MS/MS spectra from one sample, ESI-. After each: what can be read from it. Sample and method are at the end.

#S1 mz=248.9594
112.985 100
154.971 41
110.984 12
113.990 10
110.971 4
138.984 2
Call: Reads as inorganic or metal-containing ion. Estimated probability 0.80. RT 572 s. CE 17.

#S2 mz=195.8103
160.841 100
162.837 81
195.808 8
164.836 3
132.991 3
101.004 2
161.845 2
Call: Reads as inorganic or metal-containing ion. Estimated probability 0.80. RT 714 s. CE 13.2.

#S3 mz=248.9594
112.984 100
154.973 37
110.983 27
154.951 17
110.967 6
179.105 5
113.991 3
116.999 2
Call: Reads as inorganic or metal-containing ion. Estimated probability 0.80. RT 524 s. CE 17.

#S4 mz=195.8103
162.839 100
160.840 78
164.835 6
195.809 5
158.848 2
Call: Reads as inorganic or metal-containing ion. Estimated probability 0.80. RT 433 s. CE 13.2.

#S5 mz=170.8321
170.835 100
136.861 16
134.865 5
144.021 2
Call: Reads as inorganic or metal-containing ion. Estimated probability 0.80. RT 552 s. CE 11.2.

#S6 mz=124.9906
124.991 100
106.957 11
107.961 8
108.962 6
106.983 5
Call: C2H5O4S-; most likely C2H6O4S as [M-H]-. No structure assigned. RT 985 s. CE 8.

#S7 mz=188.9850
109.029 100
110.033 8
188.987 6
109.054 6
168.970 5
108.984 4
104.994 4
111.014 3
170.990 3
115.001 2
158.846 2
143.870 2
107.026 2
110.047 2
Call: Ranked ion formulas (unconfirmed): C6H5O5S- (25% of fragment height). Precursor loses SO3 to 109.029. RT 742 s. CE 13.

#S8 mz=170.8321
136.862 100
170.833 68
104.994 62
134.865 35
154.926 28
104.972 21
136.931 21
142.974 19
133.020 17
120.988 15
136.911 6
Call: Reads as inorganic or metal-containing ion. Estimated probability 0.80. RT 715 s. CE 11.2.

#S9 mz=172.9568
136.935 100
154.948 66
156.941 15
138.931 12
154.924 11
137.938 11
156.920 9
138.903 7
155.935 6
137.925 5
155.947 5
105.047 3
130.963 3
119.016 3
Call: Reads as inorganic or metal-containing ion. Estimated probability 0.80. RT 974 s. CE 11.

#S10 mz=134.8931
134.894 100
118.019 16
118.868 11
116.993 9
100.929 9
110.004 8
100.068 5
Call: Reads as inorganic or metal-containing ion. A better scan would help confirm this. Estimated probability 0.77. RT 970 s. CE 8.

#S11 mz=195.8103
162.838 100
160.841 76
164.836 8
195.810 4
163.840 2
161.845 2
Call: Reads as inorganic or metal-containing ion. Estimated probability 0.80. RT 538 s. CE 13.2.

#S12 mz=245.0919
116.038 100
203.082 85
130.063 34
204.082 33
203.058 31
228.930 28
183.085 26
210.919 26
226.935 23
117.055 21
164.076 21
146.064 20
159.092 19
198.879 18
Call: C13H13N2O3-; most likely C13H14N2O3 as [M-H]-. No structure assigned. RT 974 s. CE 17.

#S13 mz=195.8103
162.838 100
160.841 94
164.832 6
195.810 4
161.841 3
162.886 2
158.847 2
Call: Reads as inorganic or metal-containing ion. Estimated probability 0.80. RT 516 s. CE 13.2.

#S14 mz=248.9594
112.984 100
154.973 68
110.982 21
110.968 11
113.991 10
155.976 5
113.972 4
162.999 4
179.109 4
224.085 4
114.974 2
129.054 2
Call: Reads as inorganic or metal-containing ion. Estimated probability 0.80. RT 547 s. CE 17.

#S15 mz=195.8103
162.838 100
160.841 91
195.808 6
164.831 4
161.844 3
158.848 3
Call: Reads as inorganic or metal-containing ion. Estimated probability 0.80. RT 562 s. CE 13.2.

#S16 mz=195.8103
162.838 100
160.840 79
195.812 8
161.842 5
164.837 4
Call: Reads as inorganic or metal-containing ion. Estimated probability 0.80. RT 481 s. CE 13.2.

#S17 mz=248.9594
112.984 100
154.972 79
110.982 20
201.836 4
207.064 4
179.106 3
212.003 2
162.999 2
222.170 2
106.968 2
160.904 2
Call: Reads as inorganic or metal-containing ion. Estimated probability 0.80. RT 500 s. CE 17.

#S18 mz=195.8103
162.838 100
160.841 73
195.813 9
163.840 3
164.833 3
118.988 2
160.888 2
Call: Reads as inorganic or metal-containing ion. Estimated probability 0.80. RT 620 s. CE 13.2.

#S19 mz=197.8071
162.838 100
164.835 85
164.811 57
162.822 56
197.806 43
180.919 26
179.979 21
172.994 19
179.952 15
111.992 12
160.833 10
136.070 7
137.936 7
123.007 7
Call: Reads as inorganic or metal-containing ion. A better scan would help confirm this. Estimated probability 0.78. RT 798 s. CE 13.

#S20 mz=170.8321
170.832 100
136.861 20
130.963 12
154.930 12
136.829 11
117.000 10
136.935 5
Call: Reads as inorganic or metal-containing ion. A better scan would help confirm this. Estimated probability 0.78. RT 620 s. CE 11.2.

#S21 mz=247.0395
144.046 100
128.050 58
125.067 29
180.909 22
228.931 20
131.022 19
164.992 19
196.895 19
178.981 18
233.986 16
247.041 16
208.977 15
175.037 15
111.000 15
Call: Not annotated. RT 796 s. CE 17.3.

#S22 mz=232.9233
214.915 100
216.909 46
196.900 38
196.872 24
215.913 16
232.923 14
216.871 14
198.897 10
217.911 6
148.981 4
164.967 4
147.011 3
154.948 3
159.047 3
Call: Reads as inorganic or metal-containing ion. Estimated probability 0.80. RT 982 s. CE 16.

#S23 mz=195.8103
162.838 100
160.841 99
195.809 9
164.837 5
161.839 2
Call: Reads as inorganic or metal-containing ion. Estimated probability 0.80. RT 457 s. CE 13.2.

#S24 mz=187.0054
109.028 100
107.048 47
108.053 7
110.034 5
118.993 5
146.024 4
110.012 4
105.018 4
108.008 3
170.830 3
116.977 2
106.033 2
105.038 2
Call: Composition C7H7O4S-; not identified further. Likely class: Organic sulfuric acids and derivatives. A better scan would help confirm this. Estimated probability 0.98. RT 745 s. CE 12.5.
Annotated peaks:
109.028 C6H5O2- loss of CH2O2S

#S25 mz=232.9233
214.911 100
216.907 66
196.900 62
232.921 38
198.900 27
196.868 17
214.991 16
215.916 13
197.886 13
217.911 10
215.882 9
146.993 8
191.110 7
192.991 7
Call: Reads as inorganic or metal-containing ion. Estimated probability 0.80. RT 797 s. CE 16.

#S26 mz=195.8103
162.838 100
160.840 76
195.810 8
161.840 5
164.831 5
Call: Reads as inorganic or metal-containing ion. Estimated probability 0.80. RT 644 s. CE 13.2.

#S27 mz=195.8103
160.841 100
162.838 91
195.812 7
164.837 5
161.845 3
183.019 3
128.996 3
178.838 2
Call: Reads as inorganic or metal-containing ion. Estimated probability 0.80. RT 679 s. CE 13.2.

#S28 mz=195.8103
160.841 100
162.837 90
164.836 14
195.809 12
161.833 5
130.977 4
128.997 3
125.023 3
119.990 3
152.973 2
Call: Reads as inorganic or metal-containing ion. Estimated probability 0.80. RT 762 s. CE 13.2.

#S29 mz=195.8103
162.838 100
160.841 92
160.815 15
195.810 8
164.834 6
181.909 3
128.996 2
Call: Reads as inorganic or metal-containing ion. Estimated probability 0.80. RT 786 s. CE 13.2.

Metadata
Organism: Homo sapiens
Mass spectrometer: Agilent 6550 QTOF
Method: HILIC negative mode
Material: follicular fluid
This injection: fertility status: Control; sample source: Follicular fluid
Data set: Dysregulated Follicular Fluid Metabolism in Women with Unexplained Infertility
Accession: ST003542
